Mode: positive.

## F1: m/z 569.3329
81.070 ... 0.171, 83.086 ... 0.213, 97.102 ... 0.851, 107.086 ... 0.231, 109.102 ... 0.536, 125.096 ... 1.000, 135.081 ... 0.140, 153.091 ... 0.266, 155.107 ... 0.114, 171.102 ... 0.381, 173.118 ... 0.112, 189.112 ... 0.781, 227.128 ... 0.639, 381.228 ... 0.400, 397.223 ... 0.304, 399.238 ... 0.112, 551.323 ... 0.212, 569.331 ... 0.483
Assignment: Precursor loses H2O to 551.323. Tentative formulas, best first: C30H49O10+ (93% of fragment height). Top candidate: [M+H]+ of C30H48O10. Under C30H49O10+: assigned ions: 551.323 C30H47O9+, 399.238 C21H35O7+, 397.223 C21H33O7+, 381.228 C21H33O6+, 227.128 C12H19O4+, 189.112 C9H17O4+, 173.118 C9H17O3+, 171.102 C9H15O3+, 155.107 C9H15O2+, 153.091 C9H13O2+, 135.081 C9H11O+, 125.096 C8H13O+, 109.102 C8H13+, 107.086 C8H11+, 97.102 C7H13+, 83.086 C6H11+, 81.070 C6H9+. Elutes at 6.0 min.

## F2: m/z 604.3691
83.086 ... 0.066 C6H11+, 97.102 ... 0.265 C7H13+, 107.086 ... 0.089 C8H11+, 109.102 ... 0.188 C8H13+, 125.096 ... 0.401 C8H13O+, 135.081 ... 0.046 C9H11O+, 153.091 ... 0.064 C9H13O2+, 171.102 ... 0.150 C9H15O3+, 173.117 ... 0.046 C9H17O3+, 189.112 ... 0.366 C9H17O4+, 227.128 ... 1.000 C12H19O4+, 245.138 ... 0.054 C12H21O5+, 381.228 ... 0.136 C21H33O6+, 397.222 ... 0.319 C21H33O7+, 399.238 ... 0.585 C21H35O7+, 415.232 ... 0.268 C21H35O8+, 551.322 ... 0.114 C30H47O9+, 569.332 ... 0.310 C30H49O10+
Assignment: Best ion formula, uncertain: C30H54NO11+. Elutes at 6.0 min.

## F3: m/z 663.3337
81.071 ... 0.041 C6H9+, 95.086 ... 0.041 C7H11+, 97.102 ... 0.048 C7H13+, 107.086 ... 0.043 C8H11+, 109.101 ... 0.044 C8H13+, 183.029 ... 0.077 C8H7O5+, 211.093 ... 0.089, 227.129 ... 0.086 C12H19O4+, 249.110 ... 0.329 C12H18NaO4+, 285.076 ... 0.122 C16H13O5+, 315.196 ... 0.089 C20H27O3+, 333.204 ... 0.057 C18H30NaO4+, 337.236 ... 0.076 C18H34NaO4+, 349.201 ... 0.189, 428.828 ... 0.039, 437.214 ... 0.044, 475.231 ... 0.104 C24H36NaO8+, 663.336 ... 1.000 C33H52NaO12+ (precursor)
Assignment: Likely formula C33H52O12 ([M+Na]+, ion C33H52NaO12+). Another ion of the same compound would help confirm this. Estimated probability 0.74. Elutes at 6.0 min.

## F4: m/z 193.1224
91.055 ... 0.050 C7H7+, 93.071 ... 0.051 C7H9+, 95.086 ... 0.059 C7H11+, 105.070 ... 0.097 C8H9+, 107.086 ... 0.063 C8H11+, 107.960 ... 0.130, 109.102 ... 0.064 C8H13+, 119.086 ... 0.072 C9H11+, 123.044 ... 0.074 C7H7O2+, 133.065 ... 0.110 C9H9O+, 133.101 ... 0.100 C10H13+, 147.117 ... 0.122 C11H15+, 151.112 ... 0.108 C10H15O+, 151.949 ... 0.057, 157.101 ... 0.053 C12H13+, 161.059 ... 0.141, 175.112 ... 0.102 C12H15O+, 193.122 ... 1.000 C12H17O2+ (precursor)
Assignment: The ion is C12H17O2+. Estimated probability 0.99. Elutes at 6.0 min.
Chance of each structure for C12H16O2 [M+H]+: Senkyunolide A, CCCCC1OC(=O)C2=C1CCC=C2 (0.10); other (0.90)

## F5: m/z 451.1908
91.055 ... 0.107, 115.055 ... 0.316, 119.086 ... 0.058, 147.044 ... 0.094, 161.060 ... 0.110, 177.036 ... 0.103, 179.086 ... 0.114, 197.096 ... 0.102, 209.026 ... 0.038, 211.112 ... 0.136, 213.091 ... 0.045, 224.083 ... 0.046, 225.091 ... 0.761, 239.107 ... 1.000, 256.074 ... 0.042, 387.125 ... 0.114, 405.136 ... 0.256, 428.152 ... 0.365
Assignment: By mass alone: 119.086 C9H11+, 115.055 C9H7+, 91.055 C7H7+. Elutes at 6.1 min.

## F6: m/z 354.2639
99.081 ... 0.041 C6H11O+, 107.086 ... 0.059 C8H11+, 109.102 ... 0.051 C8H13+, 125.096 ... 0.052 C8H13O+, 135.081 ... 0.044 C9H11O+, 151.111 ... 0.048, 153.091 ... 0.053 C9H13O2+, 165.092 ... 0.134 C10H13O2+, 171.102 ... 0.130 C9H15O3+, 193.123 ... 0.456 C12H17O2+, 245.191 ... 0.072 C17H25O+, 263.200 ... 0.059, 267.175 ... 0.057, 291.196 ... 1.000 C18H27O3+, 309.206 ... 0.111 C18H29O4+, 313.179 ... 0.114, 313.215 ... 0.086, 354.268 ... 0.040 C20H36NO4+ (precursor)
Assignment: Likely formula C20H32O4 ([M+NH4]+, ion C20H36NO4+). Estimated probability 0.82. Elutes at 6.2 min.

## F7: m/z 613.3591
93.071 ... 0.145 C7H9+, 97.102 ... 0.399 C7H13+, 107.086 ... 0.232 C8H11+, 109.102 ... 0.284 C8H13+, 125.096 ... 0.481 C8H13O+, 133.101 ... 0.194 C10H13+, 135.117 ... 0.173 C10H15+, 171.101 ... 0.132 C9H15O3+, 189.112 ... 0.379 C9H17O4+, 227.128 ... 1.000 C12H19O4+, 253.144 ... 0.188 C14H21O4+, 399.237 ... 0.148, 407.243 ... 0.142 C23H35O6+, 415.232 ... 0.162 C21H35O8+, 425.253 ... 0.516 C23H37O7+, 441.249 ... 0.134 C23H37O8+, 577.338 ... 0.187 C32H49O9+, 595.350 ... 0.185 C32H51O10+
Assignment: Likely formula C32H52O11 ([M+H]+, ion C32H53O11+). Estimated probability 0.87. Elutes at 6.2 min.

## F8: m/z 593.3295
81.070 ... 0.023 C6H9+, 83.086 ... 0.016 C6H11+, 93.070 ... 0.017 C7H9+, 97.102 ... 0.036 C7H13+, 107.086 ... 0.019 C8H11+, 109.102 ... 0.086 C8H13+, 125.096 ... 0.053 C8H13O+, 155.106 ... 0.016 C9H15O2+, 173.118 ... 0.018 C9H17O3+, 189.112 ... 0.018 C9H17O4+, 195.099 ... 0.102 C9H16NaO3+, 211.094 ... 0.021 C9H16NaO4+, 227.128 ... 0.055 C12H19O4+, 383.244 ... 0.016 C21H35O6+, 399.237 ... 0.015 C19H36NaO7+, 405.224 ... 0.118, 421.218 ... 0.162, 593.329 ... 1.000 C30H50NaO10+ (precursor)
Assignment: Best ion formula, uncertain: C30H50NaO10+. Estimated probability 0.78. Elutes at 6.3 min.

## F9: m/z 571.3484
81.070 ... 0.099 C6H9+, 83.086 ... 0.125 C6H11+, 93.070 ... 0.071 C7H9+, 95.086 ... 0.070 C7H11+, 97.102 ... 0.366 C7H13+, 107.086 ... 0.152 C8H11+, 109.102 ... 0.928 C8H13+, 119.086 ... 0.091 C9H11+, 125.096 ... 0.529 C8H13O+, 155.107 ... 0.167 C9H15O2+, 171.102 ... 0.187 C9H15O3+, 173.117 ... 0.196 C9H17O3+, 189.112 ... 0.493 C9H17O4+, 227.128 ... 0.803 C12H19O4+, 381.227 ... 0.468 C21H33O6+, 383.243 ... 0.458 C21H35O6+, 399.238 ... 1.000 C21H35O7+, 553.338 ... 0.323 C30H49O9+
Assignment: Best ion formula, uncertain: C30H51O10+. Elutes at 6.3 min.

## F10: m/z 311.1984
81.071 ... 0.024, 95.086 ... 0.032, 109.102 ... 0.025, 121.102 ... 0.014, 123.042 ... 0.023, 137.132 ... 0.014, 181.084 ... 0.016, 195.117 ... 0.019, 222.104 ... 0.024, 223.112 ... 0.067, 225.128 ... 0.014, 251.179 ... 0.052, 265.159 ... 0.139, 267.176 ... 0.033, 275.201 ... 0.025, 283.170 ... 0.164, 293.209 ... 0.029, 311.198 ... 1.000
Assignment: The ion is C19H28NaO2+. Another ion of the same compound would help confirm this. Elutes at 6.4 min.

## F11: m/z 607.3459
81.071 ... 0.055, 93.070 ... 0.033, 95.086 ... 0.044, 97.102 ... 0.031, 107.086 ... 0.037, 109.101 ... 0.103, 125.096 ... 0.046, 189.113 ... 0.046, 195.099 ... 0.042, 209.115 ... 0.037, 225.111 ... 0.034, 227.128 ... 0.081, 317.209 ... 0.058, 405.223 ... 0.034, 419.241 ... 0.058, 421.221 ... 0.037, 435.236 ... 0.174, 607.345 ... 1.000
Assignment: By mass alone: 125.096 C8H13O+, 109.101 C8H13+, 107.086 C8H11+, 95.086 C7H11+, 93.070 C7H9+. Elutes at 6.4 min.

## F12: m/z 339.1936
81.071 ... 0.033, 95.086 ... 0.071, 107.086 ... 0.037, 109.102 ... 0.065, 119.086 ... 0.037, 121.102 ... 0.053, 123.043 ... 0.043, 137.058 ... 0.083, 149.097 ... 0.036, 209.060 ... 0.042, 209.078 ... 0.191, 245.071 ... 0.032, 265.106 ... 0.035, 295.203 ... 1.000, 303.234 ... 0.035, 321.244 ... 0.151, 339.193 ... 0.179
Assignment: Precursor loses CO2 to 295.203. Elutes at 6.4 min.

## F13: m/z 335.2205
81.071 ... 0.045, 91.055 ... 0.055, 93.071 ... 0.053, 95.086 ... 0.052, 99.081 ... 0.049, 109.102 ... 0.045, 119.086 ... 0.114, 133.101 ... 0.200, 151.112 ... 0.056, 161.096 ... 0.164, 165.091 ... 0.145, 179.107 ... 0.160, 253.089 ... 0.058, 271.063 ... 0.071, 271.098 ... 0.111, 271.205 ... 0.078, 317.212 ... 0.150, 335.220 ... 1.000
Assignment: Precursor loses H2O to 317.212, CH2O2 + H2O to 271.205. By mass alone: 151.112 C10H15O+, 133.101 C10H13+, 119.086 C9H11+, 109.102 C8H13+, 99.081 C6H11O+. Elutes at 6.5 min.

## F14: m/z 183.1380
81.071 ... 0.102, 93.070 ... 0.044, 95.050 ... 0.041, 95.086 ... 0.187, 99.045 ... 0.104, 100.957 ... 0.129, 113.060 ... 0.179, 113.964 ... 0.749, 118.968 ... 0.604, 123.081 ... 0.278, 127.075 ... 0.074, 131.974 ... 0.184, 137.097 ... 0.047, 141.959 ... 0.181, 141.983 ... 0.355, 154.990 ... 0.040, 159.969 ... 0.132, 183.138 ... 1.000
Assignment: Likely formula C11H18O2 ([M+H]+, ion C11H19O2+). Some main peaks are unassigned, so the spectrum may be mixed. Elutes at 6.7 min.

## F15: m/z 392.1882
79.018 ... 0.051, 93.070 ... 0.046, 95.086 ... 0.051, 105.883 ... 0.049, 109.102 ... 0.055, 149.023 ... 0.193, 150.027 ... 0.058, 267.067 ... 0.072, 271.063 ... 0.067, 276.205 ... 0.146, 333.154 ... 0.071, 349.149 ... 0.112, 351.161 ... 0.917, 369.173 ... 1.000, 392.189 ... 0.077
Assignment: By mass alone: 149.023 C8H5O3+, 95.086 C7H11+, 79.018 C5H3O+. Possible markers: 149.023 (phthalate). Elutes at 6.7 min.

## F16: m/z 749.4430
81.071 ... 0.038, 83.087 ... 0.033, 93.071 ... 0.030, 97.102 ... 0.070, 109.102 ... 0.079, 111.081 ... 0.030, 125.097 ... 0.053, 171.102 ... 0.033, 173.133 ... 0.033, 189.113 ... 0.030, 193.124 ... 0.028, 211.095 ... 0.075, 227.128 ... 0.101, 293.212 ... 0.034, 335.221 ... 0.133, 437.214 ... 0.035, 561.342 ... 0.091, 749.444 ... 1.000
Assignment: By mass alone: 173.133 C13H17+, 171.102 C9H15O3+, 125.097 C8H13O+, 109.102 C8H13+. Elutes at 6.8 min.

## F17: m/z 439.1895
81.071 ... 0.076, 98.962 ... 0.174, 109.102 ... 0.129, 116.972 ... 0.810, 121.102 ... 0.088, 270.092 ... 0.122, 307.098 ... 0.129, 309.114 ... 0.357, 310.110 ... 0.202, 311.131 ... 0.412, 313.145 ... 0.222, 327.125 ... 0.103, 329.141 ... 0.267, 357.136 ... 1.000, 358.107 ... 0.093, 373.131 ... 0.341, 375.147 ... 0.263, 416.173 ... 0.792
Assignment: By mass alone: 109.102 C8H13+. Elutes at 6.8 min.

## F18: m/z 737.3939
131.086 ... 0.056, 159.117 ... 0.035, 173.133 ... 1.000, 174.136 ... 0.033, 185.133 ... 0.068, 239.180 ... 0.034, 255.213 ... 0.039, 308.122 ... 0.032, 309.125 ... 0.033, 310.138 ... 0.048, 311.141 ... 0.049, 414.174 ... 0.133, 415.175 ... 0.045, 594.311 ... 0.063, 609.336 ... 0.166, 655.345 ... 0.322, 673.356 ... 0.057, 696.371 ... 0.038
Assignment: By mass alone: 173.133 C13H17+, 131.086 C10H11+. Elutes at 6.8 min.

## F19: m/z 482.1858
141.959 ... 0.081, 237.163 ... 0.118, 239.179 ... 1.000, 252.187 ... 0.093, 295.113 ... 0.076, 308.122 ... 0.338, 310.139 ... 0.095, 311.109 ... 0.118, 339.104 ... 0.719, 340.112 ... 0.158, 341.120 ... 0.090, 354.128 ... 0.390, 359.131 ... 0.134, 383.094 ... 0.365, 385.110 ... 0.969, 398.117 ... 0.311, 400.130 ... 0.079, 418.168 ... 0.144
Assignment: Not annotated. Elutes at 6.8 min.

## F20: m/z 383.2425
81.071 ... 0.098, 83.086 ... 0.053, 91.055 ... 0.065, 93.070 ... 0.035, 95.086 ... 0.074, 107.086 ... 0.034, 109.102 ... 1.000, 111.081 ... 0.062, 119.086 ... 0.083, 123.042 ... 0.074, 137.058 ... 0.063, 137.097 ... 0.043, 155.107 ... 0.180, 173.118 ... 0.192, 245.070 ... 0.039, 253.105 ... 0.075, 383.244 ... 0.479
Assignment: Tentative formulas, best first: C21H35O6+ (71% of fragment height). Under C21H35O6+: fragments: 173.118 C9H17O3+, 155.107 C9H15O2+, 137.097 C9H13O+, 119.086 C9H11+, 111.081 C7H11O+, 109.102 C8H13+, 95.086 C7H11+, 91.055 C7H7+, 83.086 C6H11+, 81.071 C6H9+. Elutes at 6.8 min.

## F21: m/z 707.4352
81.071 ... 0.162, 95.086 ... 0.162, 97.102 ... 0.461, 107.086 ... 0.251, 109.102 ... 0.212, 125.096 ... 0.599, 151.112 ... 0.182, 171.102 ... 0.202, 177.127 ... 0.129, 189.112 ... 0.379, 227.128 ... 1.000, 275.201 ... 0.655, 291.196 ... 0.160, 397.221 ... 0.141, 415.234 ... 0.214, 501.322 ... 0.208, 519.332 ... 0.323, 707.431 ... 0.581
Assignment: Tentative formulas, best first: C39H63O11+ (85% of fragment height). Top candidate: [M+H]+ of C39H62O11. Under C39H63O11+: fragments: 519.332 C30H47O7+, 501.322 C30H45O6+, 415.234 C21H35O8+, 291.196 C18H27O3+, 275.201 C18H27O2+, 227.128 C12H19O4+, 189.112 C9H17O4+, 177.127 C12H17O+, 171.102 C9H15O3+, 151.112 C10H15O+, 125.096 C8H13O+, 109.102 C8H13+, 107.086 C8H11+, 97.102 C7H13+, 95.086 C7H11+, 81.071 C6H9+. Elutes at 7.0 min.

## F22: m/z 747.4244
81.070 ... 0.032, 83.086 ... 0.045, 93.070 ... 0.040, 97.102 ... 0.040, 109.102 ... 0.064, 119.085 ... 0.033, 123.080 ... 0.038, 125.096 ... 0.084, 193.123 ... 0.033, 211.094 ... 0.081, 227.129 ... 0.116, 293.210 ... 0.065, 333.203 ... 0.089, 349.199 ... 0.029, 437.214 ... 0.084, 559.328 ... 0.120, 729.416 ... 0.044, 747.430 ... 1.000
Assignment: Precursor loses H2O to 729.416. By mass alone: 125.096 C8H13O+, 123.080 C8H11O+, 119.085 C9H11+, 109.102 C8H13+, 97.102 C7H13+, 93.070 C7H9+, 81.070 C6H9+. Elutes at 7.0 min.

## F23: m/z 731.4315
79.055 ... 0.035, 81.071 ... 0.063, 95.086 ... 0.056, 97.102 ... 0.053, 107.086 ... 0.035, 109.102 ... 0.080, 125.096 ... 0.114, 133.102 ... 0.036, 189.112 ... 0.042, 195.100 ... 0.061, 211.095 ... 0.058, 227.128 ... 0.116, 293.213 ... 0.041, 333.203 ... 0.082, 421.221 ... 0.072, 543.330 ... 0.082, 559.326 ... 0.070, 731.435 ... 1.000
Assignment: By mass alone: 133.102 C10H13+, 125.096 C8H13O+, 109.102 C8H13+, 107.086 C8H11+, 97.102 C7H13+, 95.086 C7H11+, 79.055 C6H7+. Elutes at 7.3 min.

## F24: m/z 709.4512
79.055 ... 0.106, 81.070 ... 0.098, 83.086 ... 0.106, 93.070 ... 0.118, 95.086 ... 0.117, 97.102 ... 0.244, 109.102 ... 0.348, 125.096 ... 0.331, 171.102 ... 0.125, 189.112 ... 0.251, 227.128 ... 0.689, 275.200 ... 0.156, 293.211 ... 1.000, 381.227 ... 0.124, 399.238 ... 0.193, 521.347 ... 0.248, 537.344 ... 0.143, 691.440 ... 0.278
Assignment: By mass alone: 171.102 C9H15O3+, 125.096 C8H13O+, 109.102 C8H13+, 97.102 C7H13+, 95.086 C7H11+, 93.070 C7H9+, 81.070 C6H9+, 79.055 C6H7+. Tentative formulas, best first: C37H66NaO11+ (87% of fragment height). Elutes at 7.4 min.

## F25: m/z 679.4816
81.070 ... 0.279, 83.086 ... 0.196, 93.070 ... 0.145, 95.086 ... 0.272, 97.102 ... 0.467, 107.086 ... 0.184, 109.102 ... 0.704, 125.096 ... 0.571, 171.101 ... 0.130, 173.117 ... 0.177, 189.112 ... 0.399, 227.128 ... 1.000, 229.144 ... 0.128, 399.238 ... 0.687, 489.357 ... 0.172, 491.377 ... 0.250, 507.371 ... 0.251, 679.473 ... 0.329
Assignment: By mass alone: 173.117 C9H17O3+, 125.096 C8H13O+, 109.102 C8H13+, 107.086 C8H11+, 97.102 C7H13+, 95.086 C7H11+, 93.070 C7H9+, 81.070 C6H9+. Elutes at 7.8 min.

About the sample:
Species: Mus musculus
Acquired on: Q Exactive
Method: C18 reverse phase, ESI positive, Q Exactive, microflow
Material: feces
Extract: methanol-water (4:1)
Project: 09182020 Mouse diet study microflow
Repository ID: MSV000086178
